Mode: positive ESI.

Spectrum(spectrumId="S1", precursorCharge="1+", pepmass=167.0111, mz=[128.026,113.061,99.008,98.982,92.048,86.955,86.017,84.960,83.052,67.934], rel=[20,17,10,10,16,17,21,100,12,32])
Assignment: Likely inorganic or metal-containing ion. This scan alone may not settle the call. Estimated probability 0.76. Retention time: 12.2 min.

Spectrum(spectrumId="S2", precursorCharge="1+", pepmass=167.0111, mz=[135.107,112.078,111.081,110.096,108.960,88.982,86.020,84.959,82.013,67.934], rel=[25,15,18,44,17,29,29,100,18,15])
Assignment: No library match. No formula scored well. Retention time: 12.6 min.

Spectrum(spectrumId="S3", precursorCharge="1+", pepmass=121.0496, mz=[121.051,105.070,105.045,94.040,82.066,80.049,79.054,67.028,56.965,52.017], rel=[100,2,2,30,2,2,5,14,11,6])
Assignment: [M+H]+ of C5H4N4; best candidate, uncertain: Purine, c1ncc2nc[nH]c2n1. Estimated probability 0.68. Retention time: 12.6 min.
Candidates for C5H4N4 [M+H]+, with the chance of each: Purine, c1ncc2nc[nH]c2n1, p=0.68; 2,4,7,8-tetrazabicyclo[4.2.1]nona-1(8),2,4,6(9)-tetraene, C1=NC=Nc2cc1[nH]n2, p=0.03; not listed, p=0.29
Annotated peaks: 52.017: C3H2N+ loss of C2H3N3; 67.028: C3H3N2+ loss of C2H2N2; 94.040: C4H4N3+ loss of HCN; 121.051: precursor

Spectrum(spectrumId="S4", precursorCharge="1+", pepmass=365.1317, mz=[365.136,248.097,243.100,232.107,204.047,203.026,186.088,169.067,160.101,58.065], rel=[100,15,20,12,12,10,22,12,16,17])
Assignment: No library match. No formula scored well. Fragments with one fitting formula: 58.065 C3H8N+. Retention time: 12.3 min.

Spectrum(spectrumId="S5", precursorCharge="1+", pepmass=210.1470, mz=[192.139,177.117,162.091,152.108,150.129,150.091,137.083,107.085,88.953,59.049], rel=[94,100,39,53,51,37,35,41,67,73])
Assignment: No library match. No formula scored well. Precursor loses H2O to 192.139, C2H4O2 to 150.129. Fragments with one fitting formula: 152.108 C9H14NO+, 150.091 C9H12NO+, 107.085 C8H11+, 59.049 C3H7O+. Retention time: 12.5 min.

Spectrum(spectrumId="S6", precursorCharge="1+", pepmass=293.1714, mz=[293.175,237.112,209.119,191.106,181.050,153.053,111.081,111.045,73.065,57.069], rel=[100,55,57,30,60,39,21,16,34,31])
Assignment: Best ion formula, uncertain: C17H25O4+. This scan alone may not settle the call. Estimated probability 0.85. Retention time: 12.5 min.
Annotated peaks: 57.069: C4H9+; 73.065: C4H9O+; 111.081: C7H11O+ loss of C10H14O3; 181.050: C9H9O4+ loss of C8H16; 191.106: C12H15O2+ loss of C5H10O2; 237.112: C13H17O4+ loss of C4H8; 293.175: precursor

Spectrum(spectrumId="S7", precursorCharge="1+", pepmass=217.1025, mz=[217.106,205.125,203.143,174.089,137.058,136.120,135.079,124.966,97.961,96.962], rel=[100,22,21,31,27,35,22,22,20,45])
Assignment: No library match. No formula scored well. Retention time: 12.7 min.

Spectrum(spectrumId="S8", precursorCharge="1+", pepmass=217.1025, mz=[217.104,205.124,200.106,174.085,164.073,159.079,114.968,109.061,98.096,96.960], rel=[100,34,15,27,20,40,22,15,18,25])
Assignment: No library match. No formula scored well. Retention time: 12.4 min.

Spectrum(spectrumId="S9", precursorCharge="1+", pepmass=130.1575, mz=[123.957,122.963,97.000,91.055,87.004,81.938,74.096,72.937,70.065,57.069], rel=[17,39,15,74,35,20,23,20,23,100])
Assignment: Best ion formula, uncertain: C8H20N+. Much of the strong signal is not assigned to this ion. Retention time: 12.4 min.

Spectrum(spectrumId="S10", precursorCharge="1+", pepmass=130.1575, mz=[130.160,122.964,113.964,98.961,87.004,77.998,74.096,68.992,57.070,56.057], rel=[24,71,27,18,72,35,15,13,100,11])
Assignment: Best ion formula, uncertain: C8H20N+. Much of the strong signal is not assigned to this ion. Retention time: 12.3 min.

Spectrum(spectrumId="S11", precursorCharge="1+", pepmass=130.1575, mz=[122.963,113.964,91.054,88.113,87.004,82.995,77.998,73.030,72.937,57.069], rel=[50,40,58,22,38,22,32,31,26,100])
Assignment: Best ion formula, uncertain: C8H20N+. Much of the strong signal is not assigned to this ion. Retention time: 12.3 min.

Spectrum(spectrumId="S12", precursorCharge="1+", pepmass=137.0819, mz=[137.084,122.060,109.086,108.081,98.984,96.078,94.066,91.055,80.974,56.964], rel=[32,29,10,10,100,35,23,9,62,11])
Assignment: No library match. No formula scored well. Fragments with one fitting formula: 122.060 C7H8NO+, 108.081 C7H10N+, 94.066 C6H8N+. Retention time: 12.5 min.

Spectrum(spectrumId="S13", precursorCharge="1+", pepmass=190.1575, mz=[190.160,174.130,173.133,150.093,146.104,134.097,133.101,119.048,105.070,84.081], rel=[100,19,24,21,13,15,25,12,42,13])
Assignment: Likely formula C13H19N ([M+H]+, ion C13H20N+). Retention time: 12.7 min.

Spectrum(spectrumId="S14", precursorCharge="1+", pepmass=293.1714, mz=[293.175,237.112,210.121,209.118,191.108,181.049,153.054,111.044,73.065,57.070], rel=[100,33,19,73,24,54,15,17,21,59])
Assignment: Best ion formula, uncertain: C17H25O4+. This scan alone may not settle the call. Estimated probability 0.81. Retention time: 12.2 min.
Annotated peaks: 57.070: C4H9+; 73.065: C4H9O+; 111.044: C6H7O2+ loss of C11H18O2; 153.054: C8H9O3+ loss of C9H16O; 181.049: C9H9O4+ loss of C8H16; 191.108: C12H15O2+ loss of C5H10O2; 209.118: C12H17O3+ loss of C5H8O; 237.112: C13H17O4+ loss of C4H8; 293.175: precursor

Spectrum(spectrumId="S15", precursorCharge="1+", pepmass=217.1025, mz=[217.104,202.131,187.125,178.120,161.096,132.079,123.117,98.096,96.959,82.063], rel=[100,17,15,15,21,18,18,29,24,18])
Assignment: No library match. No formula scored well. Fragments with one fitting formula: 123.117 C9H15+. Retention time: 12.3 min.

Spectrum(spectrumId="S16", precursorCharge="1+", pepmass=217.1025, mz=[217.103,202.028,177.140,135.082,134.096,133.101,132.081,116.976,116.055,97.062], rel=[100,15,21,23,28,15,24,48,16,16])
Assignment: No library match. No formula scored well. Retention time: 12.8 min.

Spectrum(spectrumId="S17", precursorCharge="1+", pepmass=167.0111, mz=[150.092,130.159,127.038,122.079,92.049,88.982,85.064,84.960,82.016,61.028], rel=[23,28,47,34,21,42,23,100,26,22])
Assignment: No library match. No formula scored well. Fragments with one fitting formula: 92.049 C6H6N+, 61.028 C2H5O2+. Retention time: 12.6 min.

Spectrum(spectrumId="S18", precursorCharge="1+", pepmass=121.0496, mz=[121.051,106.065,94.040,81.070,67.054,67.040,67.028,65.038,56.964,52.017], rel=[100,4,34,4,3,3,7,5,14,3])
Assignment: [M+H]+ of C5H4N4, probably Purine, c1ncc2nc[nH]c2n1. This scan alone may not settle the call. Estimated probability 0.80. Retention time: 12.5 min.
Candidates for C5H4N4 [M+H]+, with the chance of each: Purine, c1ncc2nc[nH]c2n1, p=0.80; not listed, p=0.20
Annotated peaks: 67.028: C3H3N2+ loss of C2H2N2; 94.040: C4H4N3+ loss of HCN; 121.051: precursor

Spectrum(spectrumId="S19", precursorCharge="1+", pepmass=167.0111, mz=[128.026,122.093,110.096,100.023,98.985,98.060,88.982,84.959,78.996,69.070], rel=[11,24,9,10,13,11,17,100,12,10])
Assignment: Likely inorganic or metal-containing ion. This scan alone may not settle the call. Estimated probability 0.76. Retention time: 12.2 min.

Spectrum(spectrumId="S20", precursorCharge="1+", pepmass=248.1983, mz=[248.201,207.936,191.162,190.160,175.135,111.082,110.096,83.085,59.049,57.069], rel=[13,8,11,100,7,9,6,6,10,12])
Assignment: Likely formula C16H25NO ([M+H]+, ion C16H26NO+). Estimated probability 0.84. Retention time: 12.2 min.
Candidates for C16H25NO [M+H]+, with the chance of each: 4-(4-tert-butyl-2,6-dimethylanilino)butan-2-one, CC(=O)CCNc1c(C)cc(C(C)(C)C)cc1C, p=0.14; 4-(5-tert-butyl-N,2-dimethylanilino)butan-2-one, CC(=O)CCN(C)c1cc(C(C)(C)C)ccc1C, p=0.06; 4-(4-tert-butyl-N,2-dimethylanilino)butan-2-one, CC(=O)CCN(C)c1ccc(C(C)(C)C)cc1C, p=0.03; not listed, p=0.77
Annotated peaks: 59.049: C3H7O+ loss of C13H19N; 83.085: C6H11+ loss of C10H15NO; 110.096: C7H12N+ loss of C9H14O; 190.160: C13H20N+ loss of C3H6O; 248.201: precursor

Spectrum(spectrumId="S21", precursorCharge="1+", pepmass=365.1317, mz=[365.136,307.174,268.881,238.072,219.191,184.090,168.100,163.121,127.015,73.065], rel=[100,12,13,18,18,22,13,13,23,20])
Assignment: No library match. No formula scored well. Fragments with one fitting formula: 73.065 C4H9O+. Retention time: 12.3 min.

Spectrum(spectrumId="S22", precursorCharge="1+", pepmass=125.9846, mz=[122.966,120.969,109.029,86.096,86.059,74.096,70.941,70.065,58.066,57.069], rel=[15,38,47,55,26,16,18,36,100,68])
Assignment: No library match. No formula scored well. Retention time: 12.9 min.

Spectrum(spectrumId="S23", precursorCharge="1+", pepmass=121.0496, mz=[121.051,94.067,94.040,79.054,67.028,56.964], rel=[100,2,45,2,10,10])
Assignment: [M+H]+ of C5H4N4; best candidate, uncertain: Purine, c1ncc2nc[nH]c2n1. Estimated probability 0.69. Retention time: 12.9 min.
Candidates for C5H4N4 [M+H]+, with the chance of each: Purine, c1ncc2nc[nH]c2n1, p=0.69; 2,4,7,8-tetrazabicyclo[4.2.1]nona-1(8),2,4,6(9)-tetraene, C1=NC=Nc2cc1[nH]n2, p=0.03; not listed, p=0.28
Annotated peaks: 67.028: C3H3N2+ loss of C2H2N2; 94.040: C4H4N3+ loss of HCN; 121.051: precursor

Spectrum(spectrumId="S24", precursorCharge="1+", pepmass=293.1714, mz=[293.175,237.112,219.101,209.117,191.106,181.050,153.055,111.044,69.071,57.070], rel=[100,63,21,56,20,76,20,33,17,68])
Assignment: Best ion formula, uncertain: C17H25O4+. This scan alone may not settle the call. Estimated probability 0.82. Retention time: 12.5 min.
Annotated peaks: 57.070: C4H9+; 111.044: C6H7O2+ loss of C11H18O2; 153.055: C8H9O3+ loss of C9H16O; 181.050: C9H9O4+ loss of C8H16; 209.117: C12H17O3+ loss of C5H8O; 219.101: C13H15O3+ loss of C4H10O; 237.112: C13H17O4+ loss of C4H8; 293.175: precursor

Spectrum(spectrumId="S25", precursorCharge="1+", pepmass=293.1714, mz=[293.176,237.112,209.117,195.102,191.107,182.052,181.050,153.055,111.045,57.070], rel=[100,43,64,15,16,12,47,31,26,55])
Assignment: Best ion formula, uncertain: C17H25O4+. This scan alone may not settle the call. Estimated probability 0.85. Retention time: 12.2 min.
Annotated peaks: 57.070: C4H9+; 111.045: C6H7O2+ loss of C11H18O2; 153.055: C8H9O3+ loss of C9H16O; 181.050: C9H9O4+ loss of C8H16; 191.107: C12H15O2+ loss of C5H10O2; 195.102: C11H15O3+ loss of C6H10O; 209.117: C12H17O3+ loss of C5H8O; 237.112: C13H17O4+ loss of C4H8; 293.176: precursor

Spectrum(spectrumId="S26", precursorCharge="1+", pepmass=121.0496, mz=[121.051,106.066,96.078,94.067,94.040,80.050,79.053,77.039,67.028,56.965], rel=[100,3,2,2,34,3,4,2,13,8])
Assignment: Likely formula C5H4N4 ([M+H]+, ion C5H5N4+). This spectrum alone may not be enough to confirm it. Estimated probability 0.70. Retention time: 12.4 min.
Candidates for C5H4N4 [M+H]+, with the chance of each: Purine, c1ncc2nc[nH]c2n1, p=0.51; not listed, p=0.49
Annotated peaks: 67.028: C3H3N2+ loss of C2H2N2; 94.040: C4H4N3+ loss of HCN; 121.051: precursor

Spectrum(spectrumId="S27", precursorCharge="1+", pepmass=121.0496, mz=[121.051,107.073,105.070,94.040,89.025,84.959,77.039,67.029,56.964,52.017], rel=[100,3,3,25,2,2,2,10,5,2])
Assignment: [M+H]+ of C5H4N4; best candidate, uncertain: Purine, c1ncc2nc[nH]c2n1. This scan alone may not settle the call. Estimated probability 0.67. Retention time: 12.9 min.
Candidates for C5H4N4 [M+H]+, with the chance of each: Purine, c1ncc2nc[nH]c2n1, p=0.67; 2-(1H-azirin-2-yl)-1,3,5-triazine, C1=C(c2ncncn2)N1, p=0.05; 1H-pyrrolo[2,3-d]imidazol-5-imine, N=C1C=c2[nH]cnc2=N1, p=0.05; 2,4,7,8-tetrazabicyclo[4.2.1]nona-1(8),2,4,6(9)-tetraene, C1=NC=Nc2cc1[nH]n2, p=0.03; not listed, p=0.20
Annotated peaks: 67.029: C3H3N2+ loss of C2H2N2; 94.040: C4H4N3+ loss of HCN; 121.051: precursor

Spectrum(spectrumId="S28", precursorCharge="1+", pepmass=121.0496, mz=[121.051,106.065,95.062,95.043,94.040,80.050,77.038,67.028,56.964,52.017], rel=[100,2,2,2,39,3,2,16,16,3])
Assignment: [M+H]+ of C5H4N4, probably Purine, c1ncc2nc[nH]c2n1. This scan alone may not settle the call. Estimated probability 0.80. Retention time: 12.5 min.
Candidates for C5H4N4 [M+H]+, with the chance of each: Purine, c1ncc2nc[nH]c2n1, p=0.80; not listed, p=0.20
Annotated peaks: 67.028: C3H3N2+ loss of C2H2N2; 94.040: C4H4N3+ loss of HCN; 121.051: precursor

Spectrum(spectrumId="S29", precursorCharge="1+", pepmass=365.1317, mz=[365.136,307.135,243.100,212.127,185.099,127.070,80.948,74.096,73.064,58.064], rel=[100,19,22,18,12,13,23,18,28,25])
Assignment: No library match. No formula scored well. Fragments with one fitting formula: 74.096 C4H12N+, 58.064 C3H8N+. Retention time: 12.9 min.

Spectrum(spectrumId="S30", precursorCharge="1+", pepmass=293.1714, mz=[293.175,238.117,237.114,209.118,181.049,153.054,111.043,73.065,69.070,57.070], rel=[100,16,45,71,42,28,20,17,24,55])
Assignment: Best ion formula, uncertain: C17H25O4+. This scan alone may not settle the call. Estimated probability 0.81. Retention time: 12.6 min.
Annotated peaks: 57.070: C4H9+; 69.070: C5H9+; 73.065: C4H9O+; 111.043: C6H7O2+ loss of C11H18O2; 153.054: C8H9O3+ loss of C9H16O; 181.049: C9H9O4+ loss of C8H16; 209.118: C12H17O3+ loss of C5H8O; 293.175: precursor

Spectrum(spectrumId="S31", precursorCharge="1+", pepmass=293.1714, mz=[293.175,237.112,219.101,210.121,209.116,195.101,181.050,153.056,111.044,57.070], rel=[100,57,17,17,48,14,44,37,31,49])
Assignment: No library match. Ranked ion formulas (unconfirmed): C17H25O4+ (66% of fragment height). Precursor loses C4H8 to 237.112. Fragments with one fitting formula: 111.044 C6H7O2+, 57.070 C4H9+. Retention time: 12.6 min.

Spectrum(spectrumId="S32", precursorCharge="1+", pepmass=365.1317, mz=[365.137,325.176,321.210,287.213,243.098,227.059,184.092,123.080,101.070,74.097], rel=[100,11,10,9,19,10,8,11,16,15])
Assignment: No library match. No formula scored well. Fragments with one fitting formula: 74.097 C4H12N+. Retention time: 12.8 min.

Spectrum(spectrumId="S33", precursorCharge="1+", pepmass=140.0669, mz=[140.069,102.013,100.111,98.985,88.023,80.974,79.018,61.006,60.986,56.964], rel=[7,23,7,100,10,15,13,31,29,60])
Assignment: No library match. No formula scored well. Retention time: 12.4 min.

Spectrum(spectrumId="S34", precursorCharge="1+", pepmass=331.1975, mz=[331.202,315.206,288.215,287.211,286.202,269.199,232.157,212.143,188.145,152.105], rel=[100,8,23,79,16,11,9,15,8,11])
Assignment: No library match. Ranked ion formulas (unconfirmed): C19H27N2O3+ (55% of fragment height). Precursor loses CO2 to 287.211. Retention time: 12.5 min.

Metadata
Species: Streptomyces sp.
Preparation in this study: Extracts of broth and mycelium from cultures in medium A and GYM, some with XAD resin; Agilent 6550 Q-TOF LC-MS; data converted to mzXML.
Strain: CBMAI 2043
Material: mycelium
Medium: GYM
Dataset: Endophytic Streptomyces sp. CBMAI 2043
